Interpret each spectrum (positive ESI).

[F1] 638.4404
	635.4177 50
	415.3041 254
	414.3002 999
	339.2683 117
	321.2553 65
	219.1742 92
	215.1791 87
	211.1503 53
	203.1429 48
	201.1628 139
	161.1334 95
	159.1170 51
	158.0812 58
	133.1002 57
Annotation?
C39H60NO6+; most likely C39H59NO6 as [M+H]+. No structure assigned. Confidence 0.73. It comes off at 5.9 min.
Peak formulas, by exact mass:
  133.1002: C10H13+
  158.0812: C7H12NO3+
  159.1170: C12H15+
  201.1628: C15H21+
  203.1429: C14H19O+
  215.1791: C16H23+
  219.1742: C15H23O+
  339.2683: C24H35O+
  414.3002: C26H40NO3+
Chance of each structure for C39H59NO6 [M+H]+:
  CC(C)Cc1ccc(C(C)C(=O)OC2CCC3(C)C(C2)CC(O)C2C3CCC3(C)C(C(C)CCC(=O)NCC(=O)O)CCC23)cc1 (in silico) (14%)
  CC(C)Cc1ccc(C(C)C(=O)OC2CC3CC(O)CCC3(C)C3CCC4(C)C(C(C)CCC(=O)NCC(=O)O)CCC4C23)cc1 (in silico) (4%)
  not listed (82%)

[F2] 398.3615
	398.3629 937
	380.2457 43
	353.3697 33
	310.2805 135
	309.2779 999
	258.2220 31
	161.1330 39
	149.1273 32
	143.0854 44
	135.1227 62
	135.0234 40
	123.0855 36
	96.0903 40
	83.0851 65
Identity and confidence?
Tentative composition C24H48NO3+. Confidence 0.60. It comes off at 6.3 min.
Peak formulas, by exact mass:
  83.0851: C6H11+
  143.0854: C11H11+
  309.2779: C20H37O2+ (C4H11NO lost)
  398.3629: C24H48NO3+ (precursor)

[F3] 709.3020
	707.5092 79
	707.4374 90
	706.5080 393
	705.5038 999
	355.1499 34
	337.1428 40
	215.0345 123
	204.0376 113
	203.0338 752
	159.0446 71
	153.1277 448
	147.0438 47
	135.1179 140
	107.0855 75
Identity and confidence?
Fragments with one fitting formula: 153.1277 C10H17O+, 107.0855 C8H11+. No formula scored well. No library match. It comes off at 6.3 min.

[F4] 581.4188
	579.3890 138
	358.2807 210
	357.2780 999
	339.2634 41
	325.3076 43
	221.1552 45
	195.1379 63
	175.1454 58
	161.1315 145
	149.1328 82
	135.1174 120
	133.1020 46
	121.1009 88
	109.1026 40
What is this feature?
Fragments with one fitting formula: 149.1328 C11H17+, 121.1009 C9H13+. No formula scored well. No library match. It comes off at 6.9 min.

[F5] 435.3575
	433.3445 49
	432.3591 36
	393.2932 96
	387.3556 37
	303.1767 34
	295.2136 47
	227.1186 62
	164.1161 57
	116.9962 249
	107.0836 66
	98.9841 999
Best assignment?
Tentatively Tris(2-ethylhexyl)phosphate, CCCCC(CC)COP(=O)(OCC(CC)CCCC)OCC(CC)CCCC or a related isomer (C24H51O4P, [M+H]+). Class: Organic phosphoric acids and derivatives. Confidence 0.54. It comes off at 7.2 min.
Peak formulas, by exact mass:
  98.9841: H4O4P+
Chance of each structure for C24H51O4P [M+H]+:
  Tris(2-ethylhexyl)phosphate, CCCCC(CC)COP(=O)(OCC(CC)CCCC)OCC(CC)CCCC (48%)
  trioctyl phosphate, CCCCCCCCOP(=O)(OCCCCCCCC)OCCCCCCCC (12%)
  trioctan-4-yl phosphate, CCCCC(CCC)OP(=O)(OC(CCC)CCCC)OC(CCC)CCCC (4%)
  tris(6-methylheptan-2-yl) phosphate, CC(C)CCCC(C)OP(=O)(OC(C)CCCC(C)C)OC(C)CCCC(C)C (4%)
  trioctan-2-yl phosphate, CCCCCCC(C)OP(=O)(OC(C)CCCCCC)OC(C)CCCCCC (3%)
  not listed (29%)

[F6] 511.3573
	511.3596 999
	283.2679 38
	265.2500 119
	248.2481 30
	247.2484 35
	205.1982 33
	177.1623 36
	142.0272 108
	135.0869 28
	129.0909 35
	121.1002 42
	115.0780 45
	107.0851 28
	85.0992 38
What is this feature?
Fragments with one fitting formula: 129.0909 C7H13O2+, 107.0851 C8H11+. No formula scored well. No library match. It comes off at 7.2 min.

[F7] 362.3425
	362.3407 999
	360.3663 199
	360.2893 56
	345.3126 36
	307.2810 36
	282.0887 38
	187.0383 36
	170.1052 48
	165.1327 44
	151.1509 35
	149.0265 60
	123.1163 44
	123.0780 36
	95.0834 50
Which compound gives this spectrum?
Tentative composition C24H44NO+. A better scan would help confirm this. It comes off at 7.3 min.

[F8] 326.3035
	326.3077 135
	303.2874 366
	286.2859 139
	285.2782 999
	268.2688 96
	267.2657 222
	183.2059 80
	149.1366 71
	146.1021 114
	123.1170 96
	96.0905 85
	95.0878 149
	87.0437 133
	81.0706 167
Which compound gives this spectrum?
The ion is C20H40NO2+. A better scan would help confirm this. Confidence 0.92. It comes off at 7.3 min.
Peak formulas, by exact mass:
  81.0706: C6H9+
  87.0437: C4H7O2+
  123.1170: C9H15+
  285.2782: C18H37O2+ (C2H3N lost)
  326.3077: C20H40NO2+ (precursor)

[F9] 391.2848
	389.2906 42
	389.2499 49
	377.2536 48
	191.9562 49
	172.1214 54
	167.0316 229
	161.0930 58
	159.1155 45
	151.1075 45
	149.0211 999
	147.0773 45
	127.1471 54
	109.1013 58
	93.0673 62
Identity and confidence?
C24H39O4+; most likely C24H38O4 as [M+H]+. No structure assigned. Some main peaks are unassigned, so the spectrum may be mixed. It comes off at 7.4 min.

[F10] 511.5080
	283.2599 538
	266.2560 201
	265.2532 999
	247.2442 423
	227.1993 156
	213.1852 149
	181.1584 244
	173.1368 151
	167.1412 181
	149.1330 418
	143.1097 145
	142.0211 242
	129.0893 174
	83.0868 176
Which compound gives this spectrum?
No formula scored well. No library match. It comes off at 7.4 min.

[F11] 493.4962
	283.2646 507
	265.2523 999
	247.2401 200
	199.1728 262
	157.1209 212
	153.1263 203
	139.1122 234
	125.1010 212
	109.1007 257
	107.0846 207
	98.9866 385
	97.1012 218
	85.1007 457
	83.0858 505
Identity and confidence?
Fragments with one fitting formula: 109.1007 C8H13+, 97.1012 C7H13+, 85.1007 C6H13+, 83.0858 C6H11+. No formula scored well. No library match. It comes off at 7.5 min.

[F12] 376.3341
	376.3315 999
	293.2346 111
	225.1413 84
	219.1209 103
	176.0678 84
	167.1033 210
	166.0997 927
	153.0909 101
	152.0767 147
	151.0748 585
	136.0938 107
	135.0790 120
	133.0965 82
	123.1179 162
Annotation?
Fragments with one fitting formula: 153.0909 C9H13O2+, 133.0965 C5H13N2O2+. No formula scored well. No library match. It comes off at 8.6 min.

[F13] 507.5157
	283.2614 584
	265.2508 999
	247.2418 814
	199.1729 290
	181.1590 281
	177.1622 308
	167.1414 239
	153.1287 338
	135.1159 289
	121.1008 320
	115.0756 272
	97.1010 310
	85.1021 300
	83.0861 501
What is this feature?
Fragments with one fitting formula: 121.1008 C9H13+, 115.0756 C6H11O2+, 97.1010 C7H13+. No formula scored well. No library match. It comes off at 8.9 min.

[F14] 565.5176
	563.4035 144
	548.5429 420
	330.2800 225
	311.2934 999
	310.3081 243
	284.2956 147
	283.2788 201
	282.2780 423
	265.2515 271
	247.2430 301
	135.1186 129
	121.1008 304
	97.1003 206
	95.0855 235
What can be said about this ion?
Tentative composition C36H69O4+. Class: Fatty Acyls. Confidence 0.83. It comes off at 9.1 min.
Peak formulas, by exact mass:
  95.0855: C7H11+
  97.1003: C7H13+
  121.1008: C9H13+
  265.2515: C18H33O+
  311.2934: C20H39O2+

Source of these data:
Species: Homo sapiens
Acquired on: maXis
Material: feces (swab extract)
Extract: 90% ethanol
Project: AMG 500 09202016
Tags: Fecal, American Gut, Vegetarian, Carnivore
